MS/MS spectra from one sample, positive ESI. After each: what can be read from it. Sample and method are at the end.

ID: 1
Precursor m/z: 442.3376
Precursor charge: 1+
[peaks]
59.0499(100) (C3H7O+);
117.0911(70) (C6H13O2+);
175.1326(24) (C9H19O3+);
57.0342(7) (C3H5O+);
233.1750(6) (C12H25O4+);
425.3117(6) (C21H45O8+ (NH3 lost));
115.0759(3);
251.1856(3);
101.0965(2);
99.0810(2);
135.1021(2);
193.1447(2);
239.1258(1);
173.0206(1);
70.8968(1);
80.1135(1)
$$$$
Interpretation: [M+NH4]+ of C21H44O8, probably PPG (7), CC(O)COC(C)COC(C)COC(C)COC(C)COC(C)COC(C)CO. Class: Organooxygen compounds. Estimated probability 0.86. Eluted at 371 s.
Chance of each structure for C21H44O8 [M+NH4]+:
  PPG (7), CC(O)COC(C)COC(C)COC(C)COC(C)COC(C)COC(C)CO, p=86%
  CC(O)COCC(C)OCC(C)OCC(C)OCC(C)OCC(C)OCC(C)O, p=3%
  something else, p=11%

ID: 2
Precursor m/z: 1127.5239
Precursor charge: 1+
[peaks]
685.1792(100) (C24H38NaO21+);
365.1050(97) (C12H22NaO11+);
1127.5248(94) (precursor);
671.3245(5) (C31H52NaO14+);
343.0605(5) (C21H11O5+);
377.8274(5);
341.8513(5);
216.9981(5) (C7H5O8+);
83.9659(4);
78.9715(4);
107.9120(4);
79.9289(4)
$$$$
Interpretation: Tentatively Camellidin II, CC1(C)CCC2C(=O)CC3(C)C(=CCC4C5(C)CCC(OC6OC(C(=O)O)C(O)C(OC7OC(CO)C(O)C(O)C7OC7OC(CO)C(O)C(O)C7O)C6OC6OC(CO)C(O)C(O)C6O)C(C)(C)C5CCC43C)C2(O)C1 or a related isomer (C53H84O24, [M+Na]+). Class: Organooxygen compounds. Estimated probability 0.51. Eluted at 374 s.
Chance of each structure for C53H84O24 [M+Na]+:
  Camellidin II, CC1(C)CCC2C(=O)CC3(C)C(=CCC4C5(C)CCC(OC6OC(C(=O)O)C(O)C(OC7OC(CO)C(O)C(O)C7OC7OC(CO)C(O)C(O)C7O)C6OC6OC(CO)C(O)C(O)C6O)C(C)(C)C5CCC43C)C2(O)C1, p=39%
  Camellioside a, CC1(C)CCC2(O)C(=O)CC3(C)C(=CCC4C5(C)CCC(OC6OC(C(=O)O)C(O)C(OC7OC(CO)C(O)C(O)C7OC7OC(CO)C(O)C(O)C7O)C6OC6OC(CO)C(O)C(O)C6O)C(C)(C)C5CCC43C)C2C1, p=16%
  CC1(C)CCC2C(=O)CC3(C)C(=CCC4C5(C)CCC(OC6OC(C(=O)O)C(OC7OC(CO)C(O)C(O)C7OC7OC(CO)C(O)C(O)C7O)C(O)C6OC6OC(CO)C(O)C(O)C6O)C(C)(C)C5CCC43C)C2(O)C1, p=7%
  CC1(C)CCC2C(=O)CC3(C)C(=CCC4C5(C)CCC(OC6OC(C(=O)O)C(O)C(O)C6OC6OC(CO)C(OC7OC(CO)C(O)C(O)C7OC7OC(CO)C(O)C(O)C7O)C(O)C6O)C(C)(C)C5CCC43C)C2(O)C1, p=6%
  something else, p=32%

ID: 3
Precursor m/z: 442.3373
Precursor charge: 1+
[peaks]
59.0499(100) (C3H7O+);
117.0911(65) (C6H13O2+);
175.1327(24) (C9H19O3+);
233.1735(8);
57.0343(6) (C3H5O+);
425.3120(5) (C21H45O8+ (NH3 lost));
115.0756(4) (C6H11O2+);
251.1847(2);
99.0805(2);
101.0963(2);
346.9731(2);
380.2051(2);
370.0579(1)
$$$$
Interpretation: [M+NH4]+ of C21H44O8, probably PPG (7), CC(O)COC(C)COC(C)COC(C)COC(C)COC(C)COC(C)CO. Class: Organooxygen compounds. Estimated probability 0.86. Eluted at 369 s.
Chance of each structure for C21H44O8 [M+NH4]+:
  PPG (7), CC(O)COC(C)COC(C)COC(C)COC(C)COC(C)COC(C)CO, p=86%
  CC(O)COCC(C)OCC(C)OCC(C)OCC(C)OCC(C)OCC(C)O, p=3%
  something else, p=11%

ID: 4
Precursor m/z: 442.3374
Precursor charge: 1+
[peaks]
59.0499(100) (C3H7O+);
117.0912(65) (C6H13O2+);
175.1326(24) (C9H19O3+);
57.0342(7) (C3H5O+);
233.1743(7) (C12H25O4+);
425.3108(6) (C21H45O8+ (NH3 lost));
115.0753(4) (C6H11O2+);
101.0962(4);
251.1848(3);
99.0809(3);
280.7004(2);
230.0277(2);
341.8293(2)
$$$$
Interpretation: [M+NH4]+ of C21H44O8, probably PPG (7), CC(O)COC(C)COC(C)COC(C)COC(C)COC(C)COC(C)CO. Class: Organooxygen compounds. Estimated probability 0.86. Eluted at 368 s.
Chance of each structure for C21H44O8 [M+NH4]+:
  PPG (7), CC(O)COC(C)COC(C)COC(C)COC(C)COC(C)COC(C)CO, p=86%
  CC(O)COCC(C)OCC(C)OCC(C)OCC(C)OCC(C)OCC(C)O, p=3%
  something else, p=11%

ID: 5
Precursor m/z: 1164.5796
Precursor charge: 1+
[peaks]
187.0600(100) (C8H11O5+);
205.0705(64) (C8H13O6+);
127.0390(35) (C6H7O3+);
407.3308(33) (C29H43O+);
163.0598(30) (C6H11O5+);
97.0287(25) (C5H5O2+);
145.0495(23) (C6H9O4+);
141.0183(20) (C6H5O4+);
425.3399(14);
85.0289(11) (C4H5O2+);
91.0394(9) (C3H7O3+);
321.0822(6) (C12H17O10+);
363.0914(5) (C14H19O11+);
159.0290(5) (C6H7O5+);
95.0861(4) (C7H11+);
339.0916(4);
81.0341(4);
109.0285(4)
$$$$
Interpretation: Tentatively Camellioside B, CC(=O)OC1C(CO)OC(OC2C(OC3CCC4(C)C(CCC5(C)C4CC=C4C6CC(C)(C)CCC6(O)C(=O)CC45C)C3(C)C)OC(C(=O)O)C(O)C2OC2OC(CO)C(O)C(O)C2OC2OC(CO)C(O)C(O)C2O)C(O)C1O or a related isomer (C55H86O25, [M+NH4]+). Estimated probability 0.53. Eluted at 387 s.
Chance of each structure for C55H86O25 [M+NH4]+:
  Camellioside B, CC(=O)OC1C(CO)OC(OC2C(OC3CCC4(C)C(CCC5(C)C4CC=C4C6CC(C)(C)CCC6(O)C(=O)CC45C)C3(C)C)OC(C(=O)O)C(O)C2OC2OC(CO)C(O)C(O)C2OC2OC(CO)C(O)C(O)C2O)C(O)C1O, p=15%
  CC(=O)OCC1OC(OC2C(OC3CCC4(C)C(CCC5(C)C4CC=C4C6CC(C)(C)CCC6(O)C(=O)CC45C)C3(C)C)OC(C(=O)O)C(O)C2OC2OC(CO)C(O)C(O)C2OC2OC(CO)C(O)C(O)C2O)C(O)C(O)C1O (in silico), p=5%
  something else, p=80%

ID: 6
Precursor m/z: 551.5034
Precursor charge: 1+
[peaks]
551.5026(100) (precursor);
95.0859(49) (C7H11+);
71.0861(48) (C5H11+);
57.0706(39) (C4H9+);
85.1018(25) (C6H13+);
109.1015(21) (C8H13+);
83.0860(21) (C6H11+);
81.0704(20) (C6H9+);
239.2371(19) (C16H31O+);
97.1013(11) (C7H13+);
123.1169(10) (C9H15+);
69.0707(10) (C5H9+);
67.0548(9) (C5H7+);
287.7827(7);
121.0088(5)
$$$$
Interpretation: Ion formula probably C35H67O4+. Eluted at 435 s.

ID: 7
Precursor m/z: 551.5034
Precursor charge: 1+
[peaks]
551.5019(100) (precursor);
57.0706(48) (C4H9+);
71.0862(39) (C5H11+);
95.0859(37) (C7H11+);
85.1016(23) (C6H13+);
109.1015(19) (C8H13+);
239.2370(19) (C16H31O+);
83.0860(18) (C6H11+);
81.0704(17) (C6H9+);
123.1169(14) (C9H15+);
69.0705(14) (C5H9+);
97.1016(11) (C7H13+);
67.0550(9) (C5H7+);
137.1325(7) (C10H17+);
287.8561(6);
528.5674(5);
221.2248(5);
93.0696(5) (C7H9+)
$$$$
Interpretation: Ion formula probably C35H67O4+. Eluted at 439 s.

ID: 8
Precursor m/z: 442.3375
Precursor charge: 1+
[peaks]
59.0499(100) (C3H7O+);
117.0911(55) (C6H13O2+);
175.1326(24) (C9H19O3+);
57.0343(7) (C3H5O+);
233.1741(5) (C12H25O4+);
425.3103(5) (C21H45O8+ (NH3 lost));
115.0754(4) (C6H11O2+);
99.0807(3);
101.0961(3);
251.1840(3);
224.2673(1);
244.9707(1);
65.9483(1)
$$$$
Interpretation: [M+NH4]+ of C21H44O8, probably PPG (7), CC(O)COC(C)COC(C)COC(C)COC(C)COC(C)COC(C)CO. Class: Organooxygen compounds. Estimated probability 0.86. Eluted at 370 s.
Chance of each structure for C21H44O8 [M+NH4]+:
  PPG (7), CC(O)COC(C)COC(C)COC(C)COC(C)COC(C)COC(C)CO, p=86%
  CC(O)COCC(C)OCC(C)OCC(C)OCC(C)OCC(C)OCC(C)O, p=3%
  something else, p=11%

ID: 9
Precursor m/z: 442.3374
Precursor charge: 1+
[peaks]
59.0499(100) (C3H7O+);
117.0910(64) (C6H13O2+);
175.1329(27) (C9H19O3+);
57.0342(10) (C3H5O+);
115.0751(4) (C6H11O2+);
233.1756(4) (C12H25O4+);
390.9517(4);
77.0806(4);
74.8811(3);
64.9492(3);
89.0754(3)
$$$$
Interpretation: [M+NH4]+ of C21H44O8, probably PPG (7), CC(O)COC(C)COC(C)COC(C)COC(C)COC(C)COC(C)CO. Class: Organooxygen compounds. Estimated probability 0.85. Eluted at 374 s.
Chance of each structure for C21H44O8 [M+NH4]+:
  PPG (7), CC(O)COC(C)COC(C)COC(C)COC(C)COC(C)COC(C)CO, p=85%
  CC(O)COCC(C)OCC(C)OCC(C)OCC(C)OCC(C)OCC(C)O, p=3%
  something else, p=12%

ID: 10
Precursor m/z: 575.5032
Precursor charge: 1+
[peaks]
575.5037(100) (precursor);
95.0856(44) (C7H11+);
67.0549(33) (C5H7+);
109.1012(32) (C8H13+);
57.0706(31) (C4H9+);
81.0704(31) (C6H9+);
85.1017(26) (C6H13+);
71.0861(24) (C5H11+);
83.0860(16) (C6H11+);
123.1169(14) (C9H15+);
260.7111(12);
107.0855(11) (C8H11+);
97.1014(11) (C7H13+);
190.0906(11);
460.8689(10);
377.7130(9);
413.0858(9);
125.8290(9)
$$$$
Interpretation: Likely formula C37H68O5 ([M+H-H2O]+, ion C37H67O4+). Class: Glycerolipids. Estimated probability 0.90. Eluted at 413 s.

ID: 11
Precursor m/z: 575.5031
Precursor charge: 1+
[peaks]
575.5016(100) (precursor);
95.0859(40) (C7H11+);
81.0704(38) (C6H9+);
109.1012(26) (C8H13+);
57.0706(22) (C4H9+);
85.1017(18) (C6H13+);
71.0862(18) (C5H11+);
67.0548(16) (C5H7+);
123.1166(16) (C9H15+);
137.1325(11) (C10H17+);
55.0552(10) (C4H7+);
83.0857(9) (C6H11+);
97.1010(9) (C7H13+);
69.0706(9) (C5H9+);
119.9177(9);
149.1336(8);
75.9856(7);
53.9778(6)
$$$$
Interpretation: Likely formula C37H68O5 ([M+H-H2O]+, ion C37H67O4+). Estimated probability 0.80. Eluted at 411 s.

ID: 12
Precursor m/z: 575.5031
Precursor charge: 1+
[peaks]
575.5032(100) (precursor);
95.0859(40) (C7H11+);
57.0708(32) (C4H9+);
109.1017(31) (C8H13+);
81.0707(27) (C6H9+);
71.0865(20) (C5H11+);
67.0550(17) (C5H7+);
85.1021(17) (C6H13+);
83.0864(16) (C6H11+);
97.1023(12);
123.1176(11) (C9H15+);
427.7842(9);
209.8202(9);
440.2518(9);
69.0707(7) (C5H9+);
135.1177(7) (C10H15+);
67.0027(6) (H3O4+);
60.0471(6)
$$$$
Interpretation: Likely formula C37H68O5 ([M+H-H2O]+, ion C37H67O4+). Class: Glycerolipids. Estimated probability 0.90. Eluted at 410 s.

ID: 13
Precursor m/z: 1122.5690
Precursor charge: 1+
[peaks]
163.0598(100) (C6H11O5+);
145.0494(43) (C6H9O4+);
407.3300(30) (C29H43O+);
141.0180(29) (C6H5O4+);
127.0390(24) (C6H7O3+);
85.0288(16) (C4H5O2+);
91.0392(13) (C3H7O3+);
97.0285(13) (C5H5O2+);
425.3412(13) (C29H45O2+);
339.0920(12) (C12H19O11+);
159.0289(11) (C6H7O5+);
321.0808(11) (C12H17O10+);
177.0396(5) (C6H9O6+);
285.0595(4);
103.0394(3);
591.2928(3);
817.9590(3);
745.8433(3)
$$$$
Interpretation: Tentatively CC1(C)CCC2C(=O)CC3(C)C(=CCC4C5(C)CCC(OC6OC(C(=O)O)C(OC7OC(CO)C(O)C(O)C7OC7OC(CO)C(O)C(O)C7O)C(O)C6OC6OC(CO)C(O)C(O)C6O)C(C)(C)C5CCC43C)C2(O)C1 or a related isomer (C53H84O24, [M+NH4]+). Class: Organooxygen compounds. Estimated probability 0.53. Eluted at 373 s.
Chance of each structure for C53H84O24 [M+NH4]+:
  Camellidin II, CC1(C)CCC2C(=O)CC3(C)C(=CCC4C5(C)CCC(OC6OC(C(=O)O)C(O)C(OC7OC(CO)C(O)C(O)C7OC7OC(CO)C(O)C(O)C7O)C6OC6OC(CO)C(O)C(O)C6O)C(C)(C)C5CCC43C)C2(O)C1, p=20%
  Camellioside a, CC1(C)CCC2(O)C(=O)CC3(C)C(=CCC4C5(C)CCC(OC6OC(C(=O)O)C(O)C(OC7OC(CO)C(O)C(O)C7OC7OC(CO)C(O)C(O)C7O)C6OC6OC(CO)C(O)C(O)C6O)C(C)(C)C5CCC43C)C2C1, p=16%
  CC1(C)CCC2C(=O)CC3(C)C(=CCC4C5(C)CCC(OC6OC(C(=O)O)C(O)C(O)C6OC6OC(CO)C(OC7OC(CO)C(O)C(O)C7OC7OC(CO)C(O)C(O)C7O)C(O)C6O)C(C)(C)C5CCC43C)C2(O)C1, p=6%
  CC1(C)CCC2C(=O)CC3(C)C(=CCC4C5(C)CCC(OC6OC(C(=O)O)C(OC7OC(CO)C(O)C(O)C7OC7OC(CO)C(O)C(O)C7O)C(O)C6OC6OC(CO)C(O)C(O)C6O)C(C)(C)C5CCC43C)C2(O)C1, p=3%
  CC1(C)CC(OC2OCC(O)C(O)C2O)C2(C)CCC3(C)C(=CC(=O)C4C5(C)CCC(OC6OC(C(=O)O)C(O)C(O)C6OC6OC(CO)C(O)C(OC7OC(CO)C(O)C(O)C7O)C6O)C(C)(CO)C5CCC43C)C2C1, p=3%
  something else, p=52%

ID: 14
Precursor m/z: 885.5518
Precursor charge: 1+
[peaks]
607.2540(100) (C35H35N4O6+);
547.2340(91) (C33H31N4O4+);
606.2449(26);
579.2546(12);
885.5602(9) (precursor);
857.5356(7);
337.4113(6);
342.9150(6);
291.1632(5);
82.9194(5);
691.3800(5);
284.9601(5);
114.0083(4);
80.0949(4);
116.0985(4);
176.9596(4)
$$$$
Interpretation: Tentatively Pheophytin-b, C=Cc1c(C)c2cc3nc(c4c5[nH]c(cc6nc(cc1[nH]2)C(C=O)=C6CC)c(C)c5C(=O)C4C(=O)OC)C(CCC(=O)OCC=C(C)CCCC(C)CCCC(C)CCCC(C)C)C3C or a related isomer (C55H72N4O6, [M+H]+). Class: Tetrapyrroles and derivatives. Estimated probability 0.64. Eluted at 439 s.
Chance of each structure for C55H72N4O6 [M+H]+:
  Pheophytin-b, C=Cc1c(C)c2cc3nc(c4c5[nH]c(cc6nc(cc1[nH]2)C(C=O)=C6CC)c(C)c5C(=O)C4C(=O)OC)C(CCC(=O)OCC=C(C)CCCC(C)CCCC(C)CCCC(C)C)C3C, p=64%
  something else, p=36%

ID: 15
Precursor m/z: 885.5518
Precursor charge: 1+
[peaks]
547.2328(100) (C33H31N4O4+);
607.2539(92) (C35H35N4O6+);
606.2457(24) (C35H34N4O6+•);
579.2621(13);
885.5452(12) (precursor);
857.5593(6) (C54H73N4O5+ (CO lost));
464.8499(5)
$$$$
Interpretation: Tentatively Pheophytin-b, C=Cc1c(C)c2cc3nc(c4c5[nH]c(cc6nc(cc1[nH]2)C(C=O)=C6CC)c(C)c5C(=O)C4C(=O)OC)C(CCC(=O)OCC=C(C)CCCC(C)CCCC(C)CCCC(C)C)C3C or a related isomer (C55H72N4O6, [M+H]+). Class: Tetrapyrroles and derivatives. Estimated probability 0.67. Eluted at 440 s.
Chance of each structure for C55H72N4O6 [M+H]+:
  Pheophytin-b, C=Cc1c(C)c2cc3nc(c4c5[nH]c(cc6nc(cc1[nH]2)C(C=O)=C6CC)c(C)c5C(=O)C4C(=O)OC)C(CCC(=O)OCC=C(C)CCCC(C)CCCC(C)CCCC(C)C)C3C, p=67%
  something else, p=33%

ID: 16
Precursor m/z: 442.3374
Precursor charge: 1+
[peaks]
59.0499(100) (C3H7O+);
117.0912(63) (C6H13O2+);
175.1325(23) (C9H19O3+);
57.0342(9) (C3H5O+);
233.1747(8) (C12H25O4+);
425.3108(5) (C21H45O8+ (NH3 lost));
99.0809(3);
115.0754(3);
251.1862(2);
101.0963(2);
435.4250(1);
86.0663(1);
91.9542(1);
259.3256(1);
83.9546(1)
$$$$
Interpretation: [M+NH4]+ of C21H44O8, probably PPG (7), CC(O)COC(C)COC(C)COC(C)COC(C)COC(C)COC(C)CO. Class: Organooxygen compounds. Estimated probability 0.86. Eluted at 369 s.
Chance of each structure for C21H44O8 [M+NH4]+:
  PPG (7), CC(O)COC(C)COC(C)COC(C)COC(C)COC(C)COC(C)CO, p=86%
  CC(O)COCC(C)OCC(C)OCC(C)OCC(C)OCC(C)OCC(C)O, p=3%
  something else, p=11%

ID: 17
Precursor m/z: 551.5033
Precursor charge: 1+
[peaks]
551.5023(100) (precursor);
71.0861(45) (C5H11+);
57.0707(45) (C4H9+);
95.0859(41) (C7H11+);
85.1016(29) (C6H13+);
239.2362(25) (C16H31O+);
109.1014(25) (C8H13+);
81.0704(22) (C6H9+);
83.0859(20) (C6H11+);
97.1016(18) (C7H13+);
123.1169(15) (C9H15+);
69.0705(12) (C5H9+);
337.4034(12);
337.3662(8);
67.0551(6) (C5H7+);
362.0215(6);
130.0631(6);
160.2104(5)
$$$$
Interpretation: Ion formula probably C35H67O4+. Eluted at 436 s.

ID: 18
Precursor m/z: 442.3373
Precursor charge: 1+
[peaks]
59.0499(100) (C3H7O+);
117.0911(56) (C6H13O2+);
175.1328(22) (C9H19O3+);
233.1749(6) (C12H25O4+);
57.0342(6) (C3H5O+);
115.0755(4) (C6H11O2+);
251.1860(4) (C12H27O5+);
101.0962(3);
99.0806(3);
197.0941(2);
257.9674(2);
240.2307(2)
$$$$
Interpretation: [M+NH4]+ of C21H44O8, probably PPG (7), CC(O)COC(C)COC(C)COC(C)COC(C)COC(C)COC(C)CO. Class: Organooxygen compounds. Estimated probability 0.86. Eluted at 372 s.
Chance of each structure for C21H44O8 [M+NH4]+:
  PPG (7), CC(O)COC(C)COC(C)COC(C)COC(C)COC(C)COC(C)CO, p=86%
  CC(O)COCC(C)OCC(C)OCC(C)OCC(C)OCC(C)OCC(C)O, p=3%
  something else, p=11%

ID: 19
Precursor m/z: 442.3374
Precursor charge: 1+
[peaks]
59.0498(100) (C3H7O+);
117.0912(57) (C6H13O2+);
175.1323(22) (C9H19O3+);
57.0344(10) (C3H5O+);
233.1741(6) (C12H25O4+);
115.0763(5) (C6H11O2+);
185.8438(5);
157.0460(4)
$$$$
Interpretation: [M+NH4]+ of C21H44O8, probably PPG (7), CC(O)COC(C)COC(C)COC(C)COC(C)COC(C)COC(C)CO. Class: Organooxygen compounds. Estimated probability 0.86. Eluted at 374 s.
Chance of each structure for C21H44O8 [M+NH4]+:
  PPG (7), CC(O)COC(C)COC(C)COC(C)COC(C)COC(C)COC(C)CO, p=86%
  CC(O)COCC(C)OCC(C)OCC(C)OCC(C)OCC(C)OCC(C)O, p=3%
  something else, p=11%

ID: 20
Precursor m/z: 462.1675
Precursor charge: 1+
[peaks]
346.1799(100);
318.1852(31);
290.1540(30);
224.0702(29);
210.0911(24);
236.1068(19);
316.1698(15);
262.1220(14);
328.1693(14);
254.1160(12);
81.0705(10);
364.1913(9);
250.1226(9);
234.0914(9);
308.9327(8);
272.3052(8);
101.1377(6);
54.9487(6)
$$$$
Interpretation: By mass alone: 81.0705 C6H9+. Tentative formulas, best first: C24H29ClNO6+, score 0.09. Eluted at 375 s.

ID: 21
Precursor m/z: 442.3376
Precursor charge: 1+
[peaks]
59.0499(100) (C3H7O+);
117.0912(71) (C6H13O2+);
175.1327(27) (C9H19O3+);
233.1740(8) (C12H25O4+);
57.0342(7) (C3H5O+);
425.3103(7) (C21H45O8+ (NH3 lost));
251.1851(4);
115.0751(3);
82.1127(2);
60.9452(2);
82.8824(2)
$$$$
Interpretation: [M+NH4]+ of C21H44O8, probably PPG (7), CC(O)COC(C)COC(C)COC(C)COC(C)COC(C)COC(C)CO. Class: Organooxygen compounds. Estimated probability 0.86. Eluted at 367 s.
Chance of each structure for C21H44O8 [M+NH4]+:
  PPG (7), CC(O)COC(C)COC(C)COC(C)COC(C)COC(C)COC(C)CO, p=86%
  CC(O)COCC(C)OCC(C)OCC(C)OCC(C)OCC(C)OCC(C)O, p=3%
  something else, p=11%

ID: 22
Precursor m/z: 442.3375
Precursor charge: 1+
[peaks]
59.0499(100) (C3H7O+);
117.0911(57) (C6H13O2+);
175.1327(24) (C9H19O3+);
57.0344(8) (C3H5O+);
233.1754(7) (C12H25O4+);
425.3125(6) (C21H45O8+ (NH3 lost));
115.0757(4) (C6H11O2+);
298.8047(3);
157.8230(3)
$$$$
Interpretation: [M+NH4]+ of C21H44O8, probably PPG (7), CC(O)COC(C)COC(C)COC(C)COC(C)COC(C)COC(C)CO. Class: Organooxygen compounds. Estimated probability 0.86. Eluted at 367 s.
Chance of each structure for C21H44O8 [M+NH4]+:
  PPG (7), CC(O)COC(C)COC(C)COC(C)COC(C)COC(C)COC(C)CO, p=86%
  CC(O)COCC(C)OCC(C)OCC(C)OCC(C)OCC(C)OCC(C)O, p=3%
  something else, p=11%

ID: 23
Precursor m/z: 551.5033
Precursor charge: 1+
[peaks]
551.5034(100) (precursor);
95.0859(39) (C7H11+);
57.0706(37) (C4H9+);
71.0860(34) (C5H11+);
85.1014(28) (C6H13+);
109.1016(25) (C8H13+);
239.2369(24) (C16H31O+);
81.0704(22) (C6H9+);
83.0861(20) (C6H11+);
97.1017(15) (C7H13+);
123.1165(12) (C9H15+);
69.0705(10) (C5H9+);
67.0549(10) (C5H7+);
111.1173(5) (C8H15+);
91.9610(4);
276.7118(4)
$$$$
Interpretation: Ion formula probably C35H67O4+. Eluted at 438 s.

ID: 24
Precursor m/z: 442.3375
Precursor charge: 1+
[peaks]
59.0499(100) (C3H7O+);
117.0911(62) (C6H13O2+);
175.1327(21) (C9H19O3+);
57.0343(7) (C3H5O+);
233.1746(6) (C12H25O4+);
425.3115(4) (C21H45O8+ (NH3 lost));
115.0759(4);
101.0968(4);
99.0810(3);
239.9158(2);
273.0841(1);
67.9650(1)
$$$$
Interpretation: [M+NH4]+ of C21H44O8, probably PPG (7), CC(O)COC(C)COC(C)COC(C)COC(C)COC(C)COC(C)CO. Class: Organooxygen compounds. Estimated probability 0.86. Eluted at 370 s.
Chance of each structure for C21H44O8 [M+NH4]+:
  PPG (7), CC(O)COC(C)COC(C)COC(C)COC(C)COC(C)COC(C)CO, p=86%
  CC(O)COCC(C)OCC(C)OCC(C)OCC(C)OCC(C)OCC(C)O, p=3%
  something else, p=11%

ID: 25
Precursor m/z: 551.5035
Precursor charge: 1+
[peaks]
551.5009(100) (precursor);
57.0707(44) (C4H9+);
71.0862(41) (C5H11+);
95.0860(35) (C7H11+);
85.1017(28) (C6H13+);
109.1015(27) (C8H13+);
81.0704(21) (C6H9+);
83.0861(18) (C6H11+);
123.1171(16) (C9H15+);
239.2372(15) (C16H31O+);
337.3637(14);
97.1018(13) (C7H13+);
69.0706(10) (C5H9+);
337.4012(10);
67.0550(10) (C5H7+);
427.8264(7);
320.8260(7);
110.0466(5)
$$$$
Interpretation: Ion formula probably C35H67O4+. Eluted at 434 s.

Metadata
Source: Pelargonium
Acquired on: Orbitrap Fusion
Sample metadata: material: flower; setting: botanical garden, adult live plants
Project: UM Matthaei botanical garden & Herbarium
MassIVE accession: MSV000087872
